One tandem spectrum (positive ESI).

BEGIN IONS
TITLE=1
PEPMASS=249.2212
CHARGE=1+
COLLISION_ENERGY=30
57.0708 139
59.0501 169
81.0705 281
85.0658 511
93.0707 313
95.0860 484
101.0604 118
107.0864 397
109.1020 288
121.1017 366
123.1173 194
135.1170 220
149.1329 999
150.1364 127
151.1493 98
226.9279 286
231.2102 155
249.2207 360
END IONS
C17H29O+; most likely C17H28O as [M+H]+. No structure assigned. (p = 0.82). RT = 5.0 min.
Fragment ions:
m/z 57.0708 C4H9+
m/z 59.0501 C3H7O+
m/z 81.0705 C6H9+
m/z 85.0658 C5H9O+
m/z 93.0707 C7H9+
m/z 95.0860 C7H11+
m/z 107.0864 C8H11+
m/z 109.1020 C8H13+
m/z 121.1017 C9H13+
m/z 123.1173 C9H15+
m/z 135.1170 C10H15+
m/z 149.1329 C11H17+
m/z 151.1493 C11H19+
m/z 249.2207 precursor

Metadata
Organism listed for the study: Reticulitermes speratus
MS platform: Q Exactive
This injection: isolate: SMC_MT552; tissue: Soldier midgut content; organism: Reticulitermes speratus
